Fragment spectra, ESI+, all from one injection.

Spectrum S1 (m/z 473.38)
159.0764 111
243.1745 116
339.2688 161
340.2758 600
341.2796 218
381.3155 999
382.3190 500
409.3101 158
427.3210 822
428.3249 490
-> By mass alone: 159.0764 C6H11N2O3+. Formula: undetermined. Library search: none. RT = 7.3 min

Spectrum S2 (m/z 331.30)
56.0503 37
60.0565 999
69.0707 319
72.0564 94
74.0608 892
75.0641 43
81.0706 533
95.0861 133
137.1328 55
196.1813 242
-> By mass alone: 137.1328 C10H17+, 95.0861 C7H11+, 81.0706 C6H9+, 74.0608 C3H8NO+, 69.0707 C5H9+. Formula: undetermined. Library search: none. RT = 5.5 min

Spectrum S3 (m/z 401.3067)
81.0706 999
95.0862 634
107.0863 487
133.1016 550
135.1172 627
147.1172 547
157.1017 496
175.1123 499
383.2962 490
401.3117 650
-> By mass alone: 157.1017 C12H13+, 147.1172 C11H15+, 107.0863 C8H11+, 95.0862 C7H11+, 81.0706 C6H9+. Formula: undetermined. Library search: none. RT = 5.7 min

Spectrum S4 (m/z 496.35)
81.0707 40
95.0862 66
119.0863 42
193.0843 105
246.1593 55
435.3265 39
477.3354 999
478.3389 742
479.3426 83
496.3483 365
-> Best ion formula, uncertain: C32H47O4+. What was isolated is the M+1 isotope of that ion. Estimated probability 0.52. RT = 7.2 min

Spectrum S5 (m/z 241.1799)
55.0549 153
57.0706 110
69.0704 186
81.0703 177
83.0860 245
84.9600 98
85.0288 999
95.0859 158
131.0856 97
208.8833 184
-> By mass alone: 95.0859 C7H11+, 85.0288 C4H5O2+, 83.0860 C6H11+, 81.0703 C6H9+, 69.0704 C5H9+, 57.0706 C4H9+, 55.0549 C4H7+. Formula: undetermined. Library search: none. RT = 5.4 min

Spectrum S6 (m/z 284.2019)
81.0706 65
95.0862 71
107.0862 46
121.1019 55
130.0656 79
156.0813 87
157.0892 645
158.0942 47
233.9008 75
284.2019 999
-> By mass alone: 156.0813 C11H10N+, 130.0656 C9H8N+, 107.0862 C8H11+, 95.0862 C7H11+, 81.0706 C6H9+. Formula: undetermined. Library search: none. RT = 5.6 min

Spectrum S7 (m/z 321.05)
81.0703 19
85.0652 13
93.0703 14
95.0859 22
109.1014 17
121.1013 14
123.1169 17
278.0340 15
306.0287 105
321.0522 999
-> By mass alone: 109.1014 C8H13+, 95.0859 C7H11+, 93.0703 C7H9+, 85.0652 C5H9O+, 81.0703 C6H9+. Formula: undetermined. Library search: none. RT = 6.4 min

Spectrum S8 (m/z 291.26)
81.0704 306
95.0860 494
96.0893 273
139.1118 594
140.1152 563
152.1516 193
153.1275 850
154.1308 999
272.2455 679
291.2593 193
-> By mass alone: 81.0704 C6H9+. Formula: undetermined. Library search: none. RT = 5.8 min

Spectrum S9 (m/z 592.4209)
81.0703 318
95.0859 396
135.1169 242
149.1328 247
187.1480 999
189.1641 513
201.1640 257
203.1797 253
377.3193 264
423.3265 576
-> By mass alone: 149.1328 C11H17+, 95.0859 C7H11+, 81.0703 C6H9+. Formula: undetermined. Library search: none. RT = 6.6 min

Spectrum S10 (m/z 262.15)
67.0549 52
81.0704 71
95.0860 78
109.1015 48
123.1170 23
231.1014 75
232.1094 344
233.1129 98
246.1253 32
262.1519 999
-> Formula: undetermined. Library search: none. RT = 5.7 min

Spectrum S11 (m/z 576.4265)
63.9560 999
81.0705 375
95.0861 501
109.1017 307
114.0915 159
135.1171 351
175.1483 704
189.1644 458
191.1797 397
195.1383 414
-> By mass alone: 114.0915 C6H12NO+, 109.1017 C8H13+, 95.0861 C7H11+, 81.0705 C6H9+. Formula: undetermined. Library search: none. RT = 7.0 min

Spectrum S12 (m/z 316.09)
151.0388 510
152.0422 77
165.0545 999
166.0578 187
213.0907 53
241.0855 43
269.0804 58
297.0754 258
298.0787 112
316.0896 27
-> Formula: undetermined. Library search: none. RT = 5.5 min

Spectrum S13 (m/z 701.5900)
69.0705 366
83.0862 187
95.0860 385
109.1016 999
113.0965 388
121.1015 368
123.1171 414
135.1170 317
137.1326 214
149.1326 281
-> By mass alone: 149.1326 C11H17+, 137.1326 C10H17+, 113.0965 C7H13O+, 109.1016 C8H13+, 95.0860 C7H11+, 83.0862 C6H11+, 69.0705 C5H9+. Formula: undetermined. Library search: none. RT = 6.2 min

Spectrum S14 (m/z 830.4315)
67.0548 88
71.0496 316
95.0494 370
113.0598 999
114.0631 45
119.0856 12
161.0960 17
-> By mass alone: 113.0598 C6H9O2+, 95.0494 C6H7O+, 71.0496 C4H7O+, 67.0548 C5H7+. Formula: undetermined. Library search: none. RT = 7.2 min

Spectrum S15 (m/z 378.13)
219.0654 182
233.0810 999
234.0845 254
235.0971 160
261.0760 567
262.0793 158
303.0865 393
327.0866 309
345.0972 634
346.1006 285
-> Formula: undetermined. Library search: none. RT = 5.8 min

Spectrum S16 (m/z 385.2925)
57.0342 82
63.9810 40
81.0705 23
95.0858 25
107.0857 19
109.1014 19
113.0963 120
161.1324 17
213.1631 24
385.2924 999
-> By mass alone: 161.1324 C12H17+, 113.0963 C7H13O+, 109.1014 C8H13+, 107.0857 C8H11+, 95.0858 C7H11+, 81.0705 C6H9+, 57.0342 C3H5O+. Formula: undetermined. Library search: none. RT = 6.8 min

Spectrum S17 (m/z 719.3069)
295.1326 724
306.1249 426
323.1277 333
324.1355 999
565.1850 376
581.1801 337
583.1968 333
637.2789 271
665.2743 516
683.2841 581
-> Formula: undetermined. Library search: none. RT = 6.8 min

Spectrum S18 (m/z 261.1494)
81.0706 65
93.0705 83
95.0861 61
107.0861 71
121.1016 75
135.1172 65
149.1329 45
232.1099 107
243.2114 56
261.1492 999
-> By mass alone: 149.1329 C11H17+, 107.0861 C8H11+, 95.0861 C7H11+, 93.0705 C7H9+, 81.0706 C6H9+. Formula: undetermined. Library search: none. RT = 5.7 min

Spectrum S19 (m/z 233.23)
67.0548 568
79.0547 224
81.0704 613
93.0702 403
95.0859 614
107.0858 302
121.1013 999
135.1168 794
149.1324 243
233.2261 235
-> Formula: undetermined. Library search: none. RT = 6.4 min

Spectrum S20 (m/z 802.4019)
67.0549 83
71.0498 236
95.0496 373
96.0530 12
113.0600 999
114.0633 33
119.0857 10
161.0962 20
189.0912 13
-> By mass alone: 113.0600 C6H9O2+, 95.0496 C6H7O+, 71.0498 C4H7O+, 67.0549 C5H7+. Formula: undetermined. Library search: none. RT = 7.2 min

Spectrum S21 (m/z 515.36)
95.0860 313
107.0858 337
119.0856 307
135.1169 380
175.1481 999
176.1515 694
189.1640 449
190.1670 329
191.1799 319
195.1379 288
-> By mass alone: 119.0856 C9H11+, 107.0858 C8H11+, 95.0860 C7H11+. Formula: undetermined. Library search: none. RT = 7.0 min

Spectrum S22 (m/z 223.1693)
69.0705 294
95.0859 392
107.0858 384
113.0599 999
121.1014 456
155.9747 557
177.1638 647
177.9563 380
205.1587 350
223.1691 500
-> By mass alone: 113.0599 C6H9O2+, 107.0858 C8H11+, 95.0859 C7H11+, 69.0705 C5H9+. Formula: undetermined. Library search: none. RT = 7.3 min

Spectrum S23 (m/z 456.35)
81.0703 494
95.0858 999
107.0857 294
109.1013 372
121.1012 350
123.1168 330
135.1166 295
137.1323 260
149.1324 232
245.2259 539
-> By mass alone: 149.1324 C11H17+, 137.1323 C10H17+, 109.1013 C8H13+, 107.0857 C8H11+, 95.0858 C7H11+, 81.0703 C6H9+. Formula: undetermined. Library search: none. RT = 7.2 min

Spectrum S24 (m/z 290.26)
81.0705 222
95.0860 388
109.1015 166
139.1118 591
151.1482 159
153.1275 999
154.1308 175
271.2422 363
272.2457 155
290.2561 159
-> By mass alone: 151.1482 C11H19+, 109.1015 C8H13+, 95.0860 C7H11+, 81.0705 C6H9+. Formula: undetermined. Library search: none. RT = 5.8 min

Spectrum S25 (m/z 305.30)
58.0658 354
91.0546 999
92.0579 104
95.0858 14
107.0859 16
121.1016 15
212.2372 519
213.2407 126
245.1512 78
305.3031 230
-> By mass alone: 91.0546 C7H7+, 58.0658 C3H8N+. Formula: undetermined. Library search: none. RT = 5.4 min

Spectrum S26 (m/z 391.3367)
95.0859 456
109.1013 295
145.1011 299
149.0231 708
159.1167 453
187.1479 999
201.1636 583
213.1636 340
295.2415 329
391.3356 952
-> By mass alone: 159.1167 C12H15+, 145.1011 C11H13+, 109.1013 C8H13+, 95.0859 C7H11+. Formula: undetermined. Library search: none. RT = 6.8 min

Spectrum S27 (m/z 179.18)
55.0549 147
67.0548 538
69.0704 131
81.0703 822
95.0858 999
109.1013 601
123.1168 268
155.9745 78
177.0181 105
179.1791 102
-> By mass alone: 109.1013 C8H13+, 95.0858 C7H11+, 81.0703 C6H9+, 69.0704 C5H9+, 67.0548 C5H7+, 55.0549 C4H7+. Formula: undetermined. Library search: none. RT = 6.2 min

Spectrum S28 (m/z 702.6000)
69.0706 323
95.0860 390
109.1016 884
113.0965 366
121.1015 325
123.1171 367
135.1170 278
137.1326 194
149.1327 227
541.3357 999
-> By mass alone: 149.1327 C11H17+, 137.1326 C10H17+, 113.0965 C7H13O+, 109.1016 C8H13+, 95.0860 C7H11+, 69.0706 C5H9+. Formula: undetermined. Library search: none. RT = 6.2 min

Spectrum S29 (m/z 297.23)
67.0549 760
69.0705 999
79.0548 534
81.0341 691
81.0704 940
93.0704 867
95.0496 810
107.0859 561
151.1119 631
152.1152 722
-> By mass alone: 107.0859 C8H11+, 95.0496 C6H7O+, 93.0704 C7H9+, 81.0704 C6H9+, 81.0341 C5H5O+, 79.0548 C6H7+, 69.0705 C5H9+, 67.0549 C5H7+. Formula: undetermined. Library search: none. RT = 6.1 min

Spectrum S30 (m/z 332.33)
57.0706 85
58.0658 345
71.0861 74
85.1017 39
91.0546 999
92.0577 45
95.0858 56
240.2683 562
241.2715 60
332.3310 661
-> By mass alone: 95.0858 C7H11+, 91.0546 C7H7+, 71.0861 C5H11+, 58.0658 C3H8N+, 57.0706 C4H9+. Formula: undetermined. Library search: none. RT = 6.0 min

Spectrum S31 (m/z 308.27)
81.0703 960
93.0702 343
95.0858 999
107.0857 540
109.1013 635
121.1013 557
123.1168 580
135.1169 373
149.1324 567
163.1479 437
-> By mass alone: 163.1479 C12H19+, 149.1324 C11H17+, 109.1013 C8H13+, 107.0857 C8H11+, 95.0858 C7H11+, 93.0702 C7H9+, 81.0703 C6H9+. Formula: undetermined. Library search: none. RT = 5.1 min

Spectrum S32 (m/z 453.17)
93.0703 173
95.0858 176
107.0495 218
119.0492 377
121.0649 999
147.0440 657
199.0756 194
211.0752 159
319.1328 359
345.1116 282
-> By mass alone: 121.0649 C8H9O+, 107.0495 C7H7O+, 95.0858 C7H11+, 93.0703 C7H9+. Formula: undetermined. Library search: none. RT = 5.6 min

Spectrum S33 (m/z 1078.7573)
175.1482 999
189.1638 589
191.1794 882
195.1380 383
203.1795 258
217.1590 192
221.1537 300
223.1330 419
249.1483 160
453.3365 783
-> Formula: undetermined. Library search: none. RT = 7.0 min

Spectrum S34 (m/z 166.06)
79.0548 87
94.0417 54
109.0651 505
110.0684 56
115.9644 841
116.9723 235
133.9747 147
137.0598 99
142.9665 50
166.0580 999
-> Formula: undetermined. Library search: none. RT = 6.6 min

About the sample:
Species: Euphorbiaceae
Instrument: Q-Exactive Plus
Preparation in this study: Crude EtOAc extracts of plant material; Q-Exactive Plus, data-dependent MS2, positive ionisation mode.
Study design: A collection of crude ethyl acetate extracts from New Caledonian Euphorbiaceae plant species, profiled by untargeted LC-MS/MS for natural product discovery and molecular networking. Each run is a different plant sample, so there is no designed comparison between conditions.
Method: Q-Exactive Plus, ddMS2, positive mode
Material: plant crude extract
Setting: New Caledonia
Extract: ethyl acetate
Dataset: New Caledonian Euphorbiaceae part1
Keywords: euphorbiaceae, new-caledonia
Repository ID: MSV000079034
